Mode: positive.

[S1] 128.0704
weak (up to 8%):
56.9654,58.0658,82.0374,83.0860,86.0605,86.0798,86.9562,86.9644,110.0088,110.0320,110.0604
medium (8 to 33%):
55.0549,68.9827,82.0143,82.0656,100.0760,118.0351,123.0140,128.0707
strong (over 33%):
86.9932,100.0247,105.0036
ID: Tentative composition C6H10NO2+. Some main peaks are unassigned, so the spectrum may be mixed. Observed at 28 s.

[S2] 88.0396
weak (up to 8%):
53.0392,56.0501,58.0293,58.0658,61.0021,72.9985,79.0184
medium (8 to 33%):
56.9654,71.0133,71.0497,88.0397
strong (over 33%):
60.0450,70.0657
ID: Likely formula C3H5NO2 ([M+H]+, ion C3H6NO2+). Observed at 32 s.
Ranked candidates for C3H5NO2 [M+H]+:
- Dehydroalanine, C=C(N)C(=O)O, p=0.14
- 2-Oxazolidinone, O=C1NCCO1, p=0.14
- Pyruvamide, CC(=O)C(N)=O, p=0.12
- 2-iminiopropanoate, CC(=N)C(=O)O, p=0.06
- 3-hydroxy-3-methylaziridin-2-one, CC1(O)NC1=O, p=0.03
- other, p=0.51
Assigned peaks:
- 60.0450: C2H6NO+ loss of CO
- 71.0133: C3H3O2+ loss of NH3
- 88.0397: C3H6NO2+ (precursor)

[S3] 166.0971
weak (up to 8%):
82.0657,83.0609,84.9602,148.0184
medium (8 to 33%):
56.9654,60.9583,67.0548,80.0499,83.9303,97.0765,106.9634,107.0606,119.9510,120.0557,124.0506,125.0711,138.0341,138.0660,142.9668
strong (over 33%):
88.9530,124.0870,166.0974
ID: Likely formula C8H11N3O ([M+H]+, ion C8H12N3O+). Observed at 34 s.

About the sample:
Species: Arabidopsis thaliana
Acquired on: Q Exactive
Preparation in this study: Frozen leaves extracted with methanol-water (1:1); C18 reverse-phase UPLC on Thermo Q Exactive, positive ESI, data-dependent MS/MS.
Setting: ambient light
Method: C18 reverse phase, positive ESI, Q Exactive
Treatment: wounding
Material: leaves
Extract: methanol-water (1:1)
Time: 0 h after wounding
Genotype: wild type (Col)
Data set: Athaliana WT mutant 0-6h positive mode
